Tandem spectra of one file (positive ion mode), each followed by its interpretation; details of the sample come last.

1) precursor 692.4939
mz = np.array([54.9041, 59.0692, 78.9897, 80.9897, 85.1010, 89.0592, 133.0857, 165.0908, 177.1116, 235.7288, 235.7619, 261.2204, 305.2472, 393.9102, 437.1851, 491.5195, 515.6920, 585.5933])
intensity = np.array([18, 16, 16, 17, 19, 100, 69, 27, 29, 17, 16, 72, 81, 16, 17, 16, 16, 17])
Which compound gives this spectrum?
Best ion formula, uncertain: C36H70NO11+. (p = 0.69). RT 603 s.
Candidates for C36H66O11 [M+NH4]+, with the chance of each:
  CCCCCc1ccc(OCCOCCOCCOCCOCCOCCOCCOCCOCCOCCO)c(CCCCC)c1 0.17
  CCCCCCCCCCc1ccccc1OCCOCCOCCOCCOCCOCCOCCOCCOCCOCCO 0.08
  none of these 0.75
Peaks:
  261.2204 C18H29O+
  177.1116 C8H17O4+
  165.0908 C10H13O2+
  133.0857 C6H13O3+
  89.0592 C4H9O2+
  85.1010 C6H13+

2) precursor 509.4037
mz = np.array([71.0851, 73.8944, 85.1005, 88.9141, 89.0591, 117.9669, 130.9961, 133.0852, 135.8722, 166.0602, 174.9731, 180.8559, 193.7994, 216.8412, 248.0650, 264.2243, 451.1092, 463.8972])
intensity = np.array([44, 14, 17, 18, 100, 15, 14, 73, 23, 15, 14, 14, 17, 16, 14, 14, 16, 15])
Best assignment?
Best ion formula, uncertain: C27H57O8+. (p = 0.53). RT 615 s.
Candidates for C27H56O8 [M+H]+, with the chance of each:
  CCCCCCCCCCCCCOCCOCCOCCOCCOCCOCCOCCO 0.10
  none of these 0.90
Peaks:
  130.9961 C4H3O5+
  85.1005 C6H13+
  71.0851 C5H11+

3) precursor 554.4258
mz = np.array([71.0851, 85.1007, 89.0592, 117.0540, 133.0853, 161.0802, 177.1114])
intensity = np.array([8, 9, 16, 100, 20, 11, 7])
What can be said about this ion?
Tentatively CCCCCCCCCCCCCOCCOCCOCCOCCOCCOCCOCC(=O)OC or a related isomer (C28H56O9, [M+NH4]+). Likely class: Carboxylic acids and derivatives. (p = 0.51). RT 634 s.
Candidates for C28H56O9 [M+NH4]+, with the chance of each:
  CCCCCCCCCCCCCOCCOCCOCCOCCOCCOCCOCC(=O)OC 0.41
  CCCCCCCCCCCCOCCOCCOCCOCCOCCOCCOCCC(=O)OC 0.05
  none of these 0.54
Peaks:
  177.1114 C8H17O4+
  161.0802 C7H13O4+
  133.0853 C6H13O3+
  117.0540 C5H9O3+
  89.0592 C4H9O2+
  85.1007 C6H13+
  71.0851 C5H11+

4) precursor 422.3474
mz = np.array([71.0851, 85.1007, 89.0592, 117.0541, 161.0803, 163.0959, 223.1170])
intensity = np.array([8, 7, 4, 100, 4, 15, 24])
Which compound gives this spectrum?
Tentatively methyl 2-[2-[2-(2-tridecoxyethoxy)ethoxy]ethoxy]acetate, CCCCCCCCCCCCCOCCOCCOCCOCC(=O)OC or a related isomer (C22H44O6, [M+NH4]+). Likely class: Carboxylic acids and derivatives. (p = 0.62). RT 639 s.
Candidates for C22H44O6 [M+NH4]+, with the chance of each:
  methyl 2-[2-[2-(2-tridecoxyethoxy)ethoxy]ethoxy]acetate, CCCCCCCCCCCCCOCCOCCOCCOCC(=O)OC 0.62
  none of these 0.38
Peaks:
  223.1170 C9H19O6+
  163.0959 C7H15O4+
  161.0803 C7H13O4+
  117.0541 C5H9O3+
  85.1007 C6H13+
  71.0851 C5H11+

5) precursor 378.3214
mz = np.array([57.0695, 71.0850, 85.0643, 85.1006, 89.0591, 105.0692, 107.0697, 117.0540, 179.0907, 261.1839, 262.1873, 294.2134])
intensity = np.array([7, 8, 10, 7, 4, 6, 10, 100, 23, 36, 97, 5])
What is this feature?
Ion C20H44NO5+, likely [M+NH4]+ of C20H40O5; structure open. (p = 0.87). RT 641 s.
Candidates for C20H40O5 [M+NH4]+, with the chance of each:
  methyl 2-[2-(2-tridecoxyethoxy)ethoxy]acetate, CCCCCCCCCCCCCOCCOCCOCC(=O)OC 0.36
  none of these 0.64
Peaks:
  179.0907 C7H15O5+
  117.0540 C5H9O3+
  107.0697 C4H11O3+
  105.0692 C8H9+
  85.1006 C6H13+
  85.0643 C5H9O+
  71.0850 C5H11+
  57.0695 C4H9+

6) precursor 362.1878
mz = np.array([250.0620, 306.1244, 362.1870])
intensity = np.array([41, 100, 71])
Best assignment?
Best ion formula, uncertain: C21H29ClNO2+. (p = 0.83). RT 646 s.
Peaks:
  362.1870 precursor
  306.1244 C17H21ClNO2+ (C4H8 lost)
  250.0620 C13H13ClNO2+

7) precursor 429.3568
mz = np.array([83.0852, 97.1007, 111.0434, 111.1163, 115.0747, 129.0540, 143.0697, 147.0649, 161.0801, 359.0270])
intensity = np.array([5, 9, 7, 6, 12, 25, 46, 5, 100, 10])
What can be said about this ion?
Ion C25H49O5+, likely [M+H]+ of C25H48O5; structure open. (p = 0.77). RT 651 s.
Peaks:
  161.0801 C7H13O4+
  147.0649 C6H11O4+
  143.0697 C7H11O3+
  129.0540 C6H9O3+
  115.0747 C6H11O2+
  111.1163 C8H15+
  111.0434 C6H7O2+
  97.1007 C7H13+
  83.0852 C6H11+

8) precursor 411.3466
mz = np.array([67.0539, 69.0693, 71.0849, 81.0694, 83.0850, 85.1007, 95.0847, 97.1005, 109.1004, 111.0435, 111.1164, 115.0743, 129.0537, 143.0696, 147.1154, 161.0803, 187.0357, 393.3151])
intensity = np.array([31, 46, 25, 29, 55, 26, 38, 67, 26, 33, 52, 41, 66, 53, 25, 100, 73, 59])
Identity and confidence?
Best ion formula, uncertain: C25H47O4+. (p = 0.59). RT 653 s.
Peaks:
  161.0803 C7H13O4+
  147.1154 C11H15+
  143.0696 C7H11O3+
  129.0537 C6H9O3+
  115.0743 C6H11O2+
  111.1164 C8H15+
  111.0435 C6H7O2+
  109.1004 C8H13+
  97.1005 C7H13+
  95.0847 C7H11+
  85.1007 C6H13+
  83.0850 C6H11+
  81.0694 C6H9+
  71.0849 C5H11+
  69.0693 C5H9+
  67.0539 C5H7+

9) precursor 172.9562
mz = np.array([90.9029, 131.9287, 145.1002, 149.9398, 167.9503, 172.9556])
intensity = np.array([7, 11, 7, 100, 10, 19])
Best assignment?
Reads as inorganic or metal-containing ion. (p = 0.80). RT 901 s.

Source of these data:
Source given for the study: environmental samples
MS platform: LTQ Orbitrap Elite
Sample metadata: method: LC-MS/MS positive mode, LTQ Orbitrap Elite; latitude and longitude as deposited: 32.87 N, 117.26 W; extract: PPL solid-phase extraction; setting: pier ocean water; material: seawater or river water
Project: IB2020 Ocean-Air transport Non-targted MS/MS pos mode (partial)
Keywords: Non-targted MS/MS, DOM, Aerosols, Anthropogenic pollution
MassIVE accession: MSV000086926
